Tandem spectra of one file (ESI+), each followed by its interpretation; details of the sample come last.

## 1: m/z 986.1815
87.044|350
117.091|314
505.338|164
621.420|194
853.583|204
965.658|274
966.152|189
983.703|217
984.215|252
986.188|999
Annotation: By mass alone: 87.044 C4H7O2+. It comes off at 603 s.

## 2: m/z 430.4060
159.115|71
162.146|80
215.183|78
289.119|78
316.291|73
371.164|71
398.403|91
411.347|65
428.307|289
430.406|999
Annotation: Ion formula probably C29H52NO+. A better scan would help confirm this. It comes off at 592 s.

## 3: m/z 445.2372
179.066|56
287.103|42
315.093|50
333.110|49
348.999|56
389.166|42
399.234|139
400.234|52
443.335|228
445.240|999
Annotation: Neutral losses: CH2O2 to 399.234. It comes off at 625 s.

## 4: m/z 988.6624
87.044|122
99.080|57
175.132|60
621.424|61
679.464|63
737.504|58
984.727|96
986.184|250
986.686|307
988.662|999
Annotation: By mass alone: 87.044 C4H7O2+. It comes off at 601 s.

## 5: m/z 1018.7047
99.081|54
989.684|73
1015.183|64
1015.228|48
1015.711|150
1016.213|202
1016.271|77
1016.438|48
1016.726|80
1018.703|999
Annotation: By mass alone: 99.081 C6H11O+. It comes off at 608 s.

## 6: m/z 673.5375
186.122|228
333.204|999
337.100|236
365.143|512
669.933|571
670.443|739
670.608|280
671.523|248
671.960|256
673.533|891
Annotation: No annotation. It comes off at 603 s.

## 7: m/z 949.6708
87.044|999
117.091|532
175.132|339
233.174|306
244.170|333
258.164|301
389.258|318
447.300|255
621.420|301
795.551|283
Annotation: By mass alone: 87.044 C4H7O2+. It comes off at 590 s.

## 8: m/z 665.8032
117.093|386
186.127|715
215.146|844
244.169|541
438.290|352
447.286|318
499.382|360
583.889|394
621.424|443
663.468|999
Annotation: Reads as inorganic or metal-containing ion. A better scan would help confirm this. It comes off at 595 s.

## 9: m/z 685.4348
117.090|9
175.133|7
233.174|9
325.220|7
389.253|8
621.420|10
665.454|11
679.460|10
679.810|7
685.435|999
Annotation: Ion formula probably C42H63NaO4P+. This ion alone may not settle the call. It comes off at 615 s.

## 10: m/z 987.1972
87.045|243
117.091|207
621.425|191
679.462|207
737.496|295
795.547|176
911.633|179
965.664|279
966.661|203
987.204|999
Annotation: By mass alone: 117.091 C6H13O2+, 87.045 C4H7O2+. It comes off at 601 s.

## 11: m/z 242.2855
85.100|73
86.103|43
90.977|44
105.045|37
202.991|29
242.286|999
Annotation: Ion formula probably C16H36N+. A better scan would help confirm this. It comes off at 604 s.

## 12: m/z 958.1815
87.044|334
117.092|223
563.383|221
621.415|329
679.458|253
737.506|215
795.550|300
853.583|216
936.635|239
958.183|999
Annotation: By mass alone: 117.092 C6H13O2+, 87.044 C4H7O2+. It comes off at 589 s.

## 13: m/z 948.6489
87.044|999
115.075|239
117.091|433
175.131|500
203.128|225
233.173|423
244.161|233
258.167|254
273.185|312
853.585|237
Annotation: By mass alone: 87.044 C4H7O2+. It comes off at 592 s.

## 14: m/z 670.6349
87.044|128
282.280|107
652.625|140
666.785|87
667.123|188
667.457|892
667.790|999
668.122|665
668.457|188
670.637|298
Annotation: Ion formula probably C41H84NO5+. Some main peaks are unassigned, so the spectrum may be mixed. It comes off at 593 s.

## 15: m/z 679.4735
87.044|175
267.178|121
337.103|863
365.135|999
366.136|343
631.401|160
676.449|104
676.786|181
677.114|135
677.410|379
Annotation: By mass alone: 87.044 C4H7O2+. It comes off at 612 s.

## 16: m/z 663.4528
327.076|150
383.140|255 C22H24O4P+
439.202|377 C26H32O4P+
495.267|999 C30H40O4P+ (loss of C12H24)
496.270|240
551.330|544 C34H48O4P+ (loss of C8H16)
552.333|260
607.391|273 C38H56O4P+ (loss of C4H8)
661.534|224
663.451|938 C42H64O4P+ precursor
Annotation: [M+H]+ of C42H63O4P, probably Tris(2,4-di-tert-butylphenyl)phosphate, CC(C)(C)c1ccc(OP(=O)(Oc2ccc(C(C)(C)C)cc2C(C)(C)C)Oc2ccc(C(C)(C)C)cc2C(C)(C)C)c(C(C)(C)C)c1. Likely class: Organic phosphoric acids and derivatives. It comes off at 617 s.
Structure candidates for C42H63O4P [M+H]+, most likely first: Tris(2,4-di-tert-butylphenyl)phosphate, CC(C)(C)c1ccc(OP(=O)(Oc2ccc(C(C)(C)C)cc2C(C)(C)C)Oc2ccc(C(C)(C)C)cc2C(C)(C)C)c(C(C)(C)C)c1 81% | none of these 19%

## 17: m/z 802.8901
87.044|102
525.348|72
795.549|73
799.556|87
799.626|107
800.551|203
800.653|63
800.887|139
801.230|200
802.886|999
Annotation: By mass alone: 87.044 C4H7O2+. It comes off at 613 s.

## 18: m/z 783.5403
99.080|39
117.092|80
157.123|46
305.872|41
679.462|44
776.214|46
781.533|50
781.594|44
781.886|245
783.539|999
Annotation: By mass alone: 157.123 C9H17O2+. It comes off at 588 s.

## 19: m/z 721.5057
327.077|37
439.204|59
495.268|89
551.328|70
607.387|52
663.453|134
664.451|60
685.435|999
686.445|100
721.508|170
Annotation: Ion formula probably C44H70N2O4P+. This ion alone may not settle the call. Some main peaks are unassigned, so the spectrum may be mixed. It comes off at 615 s.

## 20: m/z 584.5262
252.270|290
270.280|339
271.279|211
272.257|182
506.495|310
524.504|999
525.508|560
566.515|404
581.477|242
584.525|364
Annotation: Ion formula probably C35H70NO5+. It comes off at 590 s.

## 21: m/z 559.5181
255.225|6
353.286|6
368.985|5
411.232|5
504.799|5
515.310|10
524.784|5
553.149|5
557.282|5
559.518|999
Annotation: The ion is C34H68N2NaO2+. This ion alone may not settle the call. It comes off at 625 s.

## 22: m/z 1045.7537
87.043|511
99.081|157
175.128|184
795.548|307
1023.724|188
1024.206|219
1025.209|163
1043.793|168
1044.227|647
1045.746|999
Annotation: By mass alone: 99.081 C6H11O+, 87.043 C4H7O2+. It comes off at 631 s.

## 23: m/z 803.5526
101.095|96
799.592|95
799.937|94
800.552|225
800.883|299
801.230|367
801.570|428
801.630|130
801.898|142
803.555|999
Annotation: No confident match or formula. It comes off at 613 s.

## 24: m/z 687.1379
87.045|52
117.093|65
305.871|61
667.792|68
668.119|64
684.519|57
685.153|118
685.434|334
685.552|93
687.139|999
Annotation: By mass alone: 87.045 C4H7O2+. It comes off at 607 s.

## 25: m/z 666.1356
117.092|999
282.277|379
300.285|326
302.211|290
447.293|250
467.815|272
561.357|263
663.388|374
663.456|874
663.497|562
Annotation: Ion formula probably C21H30N7O14P2+. A better scan would help confirm this. It comes off at 594 s.

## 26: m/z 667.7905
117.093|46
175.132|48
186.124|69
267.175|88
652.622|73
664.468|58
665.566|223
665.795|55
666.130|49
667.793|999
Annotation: Reads as inorganic or metal-containing ion. A better scan would help confirm this. It comes off at 594 s.

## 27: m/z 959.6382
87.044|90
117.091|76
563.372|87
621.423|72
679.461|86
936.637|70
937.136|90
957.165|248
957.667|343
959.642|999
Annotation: By mass alone: 117.091 C6H13O2+, 87.044 C4H7O2+. It comes off at 589 s.

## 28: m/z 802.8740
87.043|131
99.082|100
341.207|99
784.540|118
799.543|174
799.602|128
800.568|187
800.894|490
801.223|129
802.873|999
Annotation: By mass alone: 87.043 C4H7O2+. It comes off at 603 s.

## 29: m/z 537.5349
281.295|185 C18H37N2+
282.280|999 C18H36NO+
283.285|224
284.288|34
299.307|220 C18H39N2O+
300.310|60
537.536|855 C34H69N2O2+ precursor
Annotation: [M+H]+ of C34H68N2O2; a weak lead is N-[2-(hexadecanoylamino)ethyl]hexadecanamide, CCCCCCCCCCCCCCCC(=O)NCCNC(=O)CCCCCCCCCCCCCCC or something close to it. Likely class: Fatty Acyls. It comes off at 628 s.
Structure candidates for C34H68N2O2 [M+H]+, most likely first: N-[2-(hexadecanoylamino)ethyl]hexadecanamide, CCCCCCCCCCCCCCCC(=O)NCCNC(=O)CCCCCCCCCCCCCCC 68% | none of these 32%

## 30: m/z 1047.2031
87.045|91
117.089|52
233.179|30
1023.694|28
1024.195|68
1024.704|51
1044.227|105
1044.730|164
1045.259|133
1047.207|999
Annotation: By mass alone: 87.045 C4H7O2+. It comes off at 625 s.

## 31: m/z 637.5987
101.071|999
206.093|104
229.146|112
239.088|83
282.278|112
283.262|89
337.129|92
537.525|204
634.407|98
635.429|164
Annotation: Reads as inorganic or metal-containing ion. A better scan would help confirm this. It comes off at 629 s.

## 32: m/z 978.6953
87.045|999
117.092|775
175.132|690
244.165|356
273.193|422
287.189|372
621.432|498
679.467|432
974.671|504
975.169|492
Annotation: By mass alone: 117.092 C6H13O2+, 87.045 C4H7O2+. It comes off at 600 s.

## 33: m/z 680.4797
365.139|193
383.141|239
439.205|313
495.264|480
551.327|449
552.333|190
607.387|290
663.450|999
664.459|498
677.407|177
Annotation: Ion formula probably C42H67NO4P+. It comes off at 616 s.

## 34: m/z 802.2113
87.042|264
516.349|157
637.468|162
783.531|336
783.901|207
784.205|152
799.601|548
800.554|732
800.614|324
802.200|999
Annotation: Neutral losses: H2O to 784.205. It comes off at 601 s.

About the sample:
Sample origin: Homo sapiens
Acquired on: maXis
Study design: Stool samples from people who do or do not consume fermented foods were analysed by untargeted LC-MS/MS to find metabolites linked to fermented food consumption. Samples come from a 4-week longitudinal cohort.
Material: feces
Dataset: Danone fermentation study
